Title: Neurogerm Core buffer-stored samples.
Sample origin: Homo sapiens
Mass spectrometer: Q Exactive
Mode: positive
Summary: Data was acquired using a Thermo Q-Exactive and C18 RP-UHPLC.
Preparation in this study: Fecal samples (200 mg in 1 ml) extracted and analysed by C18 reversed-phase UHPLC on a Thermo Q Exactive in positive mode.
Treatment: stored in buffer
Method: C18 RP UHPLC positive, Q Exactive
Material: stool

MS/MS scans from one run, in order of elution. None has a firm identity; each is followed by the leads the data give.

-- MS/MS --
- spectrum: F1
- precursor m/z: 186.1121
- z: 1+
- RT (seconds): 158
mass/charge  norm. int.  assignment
    55.0547           5     C4H7+
    55.9349           9
    83.0856          12    C6H11+
    84.9597          23
    86.0965           7   C5H12N+
    88.0216           4
    90.9477           4
   105.9347           5
   123.9453           7
   126.0913         100 C7H12NO+ (C2H4O2 lost)
   128.9508           6
   140.1067           6 C8H14NO+ (CH2O2 lost)
   146.9613           5
   163.9402          10
   181.9507           6
   186.1125          41 C9H16NO3+ (precursor)
Result: C9H16NO3+; most likely C9H15NO3 as [M+H]+. No structure assigned. This scan alone may not settle the call. Confidence 0.72.

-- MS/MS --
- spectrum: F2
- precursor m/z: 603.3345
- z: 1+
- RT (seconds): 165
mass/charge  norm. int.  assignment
    70.0654          22    C4H8N+
    72.0810         100   C4H10N+
    74.0601           7   C3H8NO+
    84.0442           8   C4H6NO+
    84.0808          13   C5H10N+
    86.0964          42   C5H12N+
   120.0807           9   C8H10N+
   129.1021          23 C6H13N2O+
   132.1018           8 C6H14NO2+
   136.0756           7  C8H10NO+
   157.0970          24 C7H13N2O2+
   187.1443           9 C9H19N2O2+
   189.0865          12 C7H13N2O4+
   211.1450           7 C11H19N2O2+
   215.1383           7 C10H19N2O3+
   217.0818          19 C8H13N2O5+
   233.1497           7 C10H21N2O4+
   272.1236           8 C11H18N3O5+
   330.1653           8 C14H24N3O6+
   355.1624           6
   371.1919          12
   454.2294           6 C20H32N5O7+
Result: Best ion formula, uncertain: C26H47N6O10+. Another ion of the same compound would help confirm this. Confidence 0.63.

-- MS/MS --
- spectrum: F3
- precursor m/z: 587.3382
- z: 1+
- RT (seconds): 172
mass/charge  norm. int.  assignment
    70.0655          43    C4H8N+
    72.0810          80   C4H10N+
    84.0445          38   C4H6NO+
    84.0810          39   C5H10N+
    86.0965         100   C5H12N+
   101.0709          56  C4H9N2O+
   102.0552          14  C4H8NO2+
   110.0714          14   C5H8N3+
   118.0861          19 C5H12NO2+
   120.0807          18   C8H10N+
   129.0658          11 C5H9N2O2+
   129.1022          52 C6H13N2O+
   136.0759          16  C8H10NO+
   143.1179           6 C7H15N2O+
   183.1123          29 C9H15N2O2+
   197.1284          11 C10H17N2O2+
   201.1232          25 C9H17N2O3+
   211.1078          14 C10H15N2O3+
   277.0956           7
   339.1655          26
   357.1759          22 C15H25N4O6+
   541.2521          21
Result: C26H47N6O9+; most likely C26H46N6O9 as [M+H]+. No structure assigned. Confidence 0.79.

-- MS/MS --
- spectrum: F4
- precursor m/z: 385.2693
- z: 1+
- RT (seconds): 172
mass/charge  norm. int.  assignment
    70.0654          12    C4H8N+
    72.0811           8   C4H10N+
    84.0445           4   C4H6NO+
    84.0809          12   C5H10N+
    86.0965          26   C5H12N+
   118.0862         100 C5H12NO2+
   120.0807           9   C8H10N+
   129.1023          11 C6H13N2O+
   132.1017           5 C6H14NO2+
Result: Best ion formula, uncertain: C20H37N2O5+. Confidence 0.61.

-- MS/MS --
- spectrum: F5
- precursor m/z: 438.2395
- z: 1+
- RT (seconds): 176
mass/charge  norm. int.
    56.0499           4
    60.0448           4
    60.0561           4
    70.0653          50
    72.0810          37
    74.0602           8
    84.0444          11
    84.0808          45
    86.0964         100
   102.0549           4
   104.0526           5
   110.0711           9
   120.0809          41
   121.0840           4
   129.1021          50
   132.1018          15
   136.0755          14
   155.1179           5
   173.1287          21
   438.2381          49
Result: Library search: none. No formula scored well. Fragments with one fitting formula: 173.1287 C8H17N2O2+, 136.0755 C8H10NO+, 132.1018 C6H14NO2+, 129.1021 C6H13N2O+, 120.0809 C8H10N+, 110.0711 C5H8N3+, 86.0964 C5H12N+, 84.0808 C5H10N+, 84.0444 C4H6NO+, 74.0602 C3H8NO+, 72.0810 C4H10N+, 70.0653 C4H8N+.

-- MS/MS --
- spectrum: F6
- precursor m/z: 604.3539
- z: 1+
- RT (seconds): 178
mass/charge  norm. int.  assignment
    56.0500           6
    70.0654          55
    72.0810          37
    74.0601           7
    84.0444          14
    84.0809          53
    86.0965         100
    87.0440           6   C4H7O2+
    89.0596          31   C4H9O2+
   101.0705           6
   102.0551           7
   104.0529           6
   110.0711          14
   118.0859           5
   120.0809          14
   129.1023          47
   132.1019           5
   133.0862          20  C6H13O3+
   136.0755          17
   173.1287          41
   197.1642           4
   201.1232          32
Result: Composition C26H54NO14+; not identified further. This scan alone may not settle the call. Confidence 0.94.

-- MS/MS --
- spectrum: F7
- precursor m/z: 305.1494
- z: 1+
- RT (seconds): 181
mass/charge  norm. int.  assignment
    55.0547           4     C4H7+
    70.0655           8    C4H8N+
    84.0809          11   C5H10N+
    86.0965          12   C5H12N+
   120.0809           9   C8H10N+
   124.0760           4  C7H10NO+
   126.0914          10  C7H12NO+
   136.0760           8  C8H10NO+
   164.0707          21 C9H10NO2+
   166.0858           7 C9H12NO2+
   180.1018         100 C10H14NO2+
   181.1044           4
Result: Best ion formula, uncertain: C16H21N2O4+. Confidence 0.73.

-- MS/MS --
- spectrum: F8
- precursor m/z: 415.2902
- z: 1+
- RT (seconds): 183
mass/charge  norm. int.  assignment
    70.0654           5    C4H8N+
    72.0810          27   C4H10N+
    84.0808           6   C5H10N+
    86.0965         100   C5H12N+
   129.1023           5 C6H13N2O+
   132.1017           5 C6H14NO2+
   143.1178          36 C7H15N2O+
   157.1333           7 C8H17N2O+
   171.1127          31 C8H15N2O2+
   185.1286           6 C9H17N2O2+
   245.1857          32 C12H25N2O3+
   284.1960           9 C14H26N3O3+
Result: Tentatively CC(C)CC(NC(=O)C(CC(C)C)NC(=O)C(NC(=O)C(C)N)C(C)C)C(=O)O or a related isomer (C20H38N4O5, [M+H]+). Likely class: Polypeptides. Confidence 0.51.

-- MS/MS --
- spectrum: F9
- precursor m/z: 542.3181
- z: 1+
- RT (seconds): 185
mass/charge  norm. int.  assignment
    70.0654          60    C4H8N+
    86.0965          26   C5H12N+
   173.0921           9 C7H13N2O3+
   183.0763           6 C8H11N2O3+
   201.0868          14 C8H13N2O4+
   229.1546         100 C11H21N2O3+
   230.1578           6
Result: Best ion formula, uncertain: C25H44N5O8+. Confidence 0.90.

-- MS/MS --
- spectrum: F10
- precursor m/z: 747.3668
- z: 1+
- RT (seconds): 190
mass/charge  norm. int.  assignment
    60.0448           7   C2H6NO+
    70.0653          24    C4H8N+
    72.0810          27   C4H10N+
    84.0444          35   C4H6NO+
    84.0808          21   C5H10N+
    86.0964          31   C5H12N+
   101.0710         100  C4H9N2O+
   102.0548           6  C4H8NO2+
   120.0808           6   C8H10N+
   129.1021           6 C6H13N2O+
   130.0652          14    C9H8N+
   136.0751           6  C8H10NO+
   159.0921          19 C10H11N2+
   189.0866          26 C7H13N2O4+
   217.0817          26 C8H13N2O5+
   258.1598          14 C15H20N3O+
   269.1398           5 C15H17N4O+
   286.1539           6
   287.1487           5 C14H23O6+
   315.1429           5 C15H23O7+
   345.1411          30
   531.2147          14 C19H31N8O10+
Result: Best ion formula, uncertain: C34H51N8O11+. Confidence 0.58.
Ranked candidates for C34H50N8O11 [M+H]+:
CC(C)C(N)C(=O)NC(CCC(N)=O)C(=O)NC(CC(=O)O)C(=O)NC(C(=O)NC(Cc1c[nH]c2ccccc12)C(=O)NC(C(=O)O)C(C)C)C(C)O 0.21
none of these 0.79

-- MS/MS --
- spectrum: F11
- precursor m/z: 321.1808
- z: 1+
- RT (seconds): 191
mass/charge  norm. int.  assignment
    55.0546           4     C4H7+
    70.0655          12    C4H8N+
    83.0857          15    C6H11+
    84.0808          16   C5H10N+
    86.0968          23   C5H12N+
   108.0805          20   C7H10N+
   120.0804           5   C8H10N+
   124.0756          14  C7H10NO+
   126.0911          27  C7H12NO+
   136.0754           5  C8H10NO+
   180.1018          18 C10H14NO2+
   196.0967         100 C10H14NO3+
   197.1004           5
   233.1647           5 C14H21N2O+ (C3H4O3 lost)
   243.1120           4 C14H15N2O2+ (C3H10O2 lost)
   257.1283           4 C15H17N2O2+ (C2H8O2 lost)
   258.1122          13 C15H16NO3+ (C2H9NO lost)
   261.1595           5 C15H21N2O2+ (C2H4O2 lost)
   285.1230          31
   303.1341           6
   303.1689          14 C17H23N2O3+ (H2O lost)
   321.1794          32 C17H25N2O4+ (precursor)
Result: Best ion formula, uncertain: C17H25N2O4+. This scan alone may not settle the call. Confidence 0.79.

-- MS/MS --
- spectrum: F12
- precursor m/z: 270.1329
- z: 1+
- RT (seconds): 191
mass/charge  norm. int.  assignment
    95.0858           6    C7H11+
   119.0856           7    C9H11+
   161.0961          71  C11H13O+
   179.0706          18 C10H11O3+ (C3H9NO2 lost)
   189.0912           9 C12H13O2+ (CH7NO3 lost)
   190.8551           5
   192.1404           4
   193.1227           6 C12H17O2+ (CH3NO3 lost)
   207.1015         100 C12H15O3+ (CH5NO2 lost)
   225.1113           8 C12H17O4+ (CH3NO lost)
   270.1331          84 C13H20NO5+ (precursor)
Result: C13H20NO5+; most likely C13H16O5 as [M+NH4]+. No structure assigned. Confidence 0.84.

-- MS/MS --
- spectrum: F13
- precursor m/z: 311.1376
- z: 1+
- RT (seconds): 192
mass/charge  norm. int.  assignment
    55.0548           5     C4H7+
    70.0655           9    C4H8N+
    76.9946           5
    83.0857           9    C6H11+
    84.0810          33   C5H10N+
    86.0964          32   C5H12N+
    95.9398           5
   107.0493          72    C7H7O+
   119.1467           5
   126.0914          18  C7H12NO+
   129.1026           6 C6H13N2O+
   130.0863           7 C6H12NO2+
   136.0755           6  C8H10NO+
   146.0601          23   C9H8NO+
   166.0863           6 C9H12NO2+
   188.0705         100 C11H10NO2+
   189.0732           5
   287.1578           6
   294.1111           9 C18H16NO3+ (NH3 lost)
Result: Tentatively O=C(O)C(Cc1c[nH]c2ccccc12)NCc1ccccc1O or a related isomer (C18H18N2O3, [M+H]+). Confidence 0.67.

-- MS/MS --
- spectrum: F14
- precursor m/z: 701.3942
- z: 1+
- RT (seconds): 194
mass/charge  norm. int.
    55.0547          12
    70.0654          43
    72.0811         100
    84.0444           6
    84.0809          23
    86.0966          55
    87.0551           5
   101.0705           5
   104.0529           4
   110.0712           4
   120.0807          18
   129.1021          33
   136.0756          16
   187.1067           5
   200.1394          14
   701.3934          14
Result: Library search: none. No formula scored well. Fragments with one fitting formula: 136.0756 C8H10NO+, 129.1021 C6H13N2O+, 120.0807 C8H10N+, 86.0966 C5H12N+, 84.0809 C5H10N+, 84.0444 C4H6NO+, 72.0811 C4H10N+, 70.0654 C4H8N+, 55.0547 C4H7+.

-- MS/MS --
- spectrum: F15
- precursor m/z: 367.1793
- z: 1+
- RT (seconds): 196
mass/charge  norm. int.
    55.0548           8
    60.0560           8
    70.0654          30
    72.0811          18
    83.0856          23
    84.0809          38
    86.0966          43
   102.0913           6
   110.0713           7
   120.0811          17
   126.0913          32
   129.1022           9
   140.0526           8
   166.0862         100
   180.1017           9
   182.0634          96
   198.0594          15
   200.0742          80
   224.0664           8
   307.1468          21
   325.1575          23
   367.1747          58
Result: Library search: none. Candidate ion formulas, none certain: C17H27N4O3S+ (score 0.25, explains 93%). Fragments with one fitting formula: 129.1022 C6H13N2O+, 126.0913 C7H12NO+, 120.0811 C8H10N+, 110.0713 C5H8N3+, 102.0913 C5H12NO+, 86.0966 C5H12N+, 84.0809 C5H10N+, 83.0856 C6H11+, 72.0811 C4H10N+, 70.0654 C4H8N+, 55.0548 C4H7+.
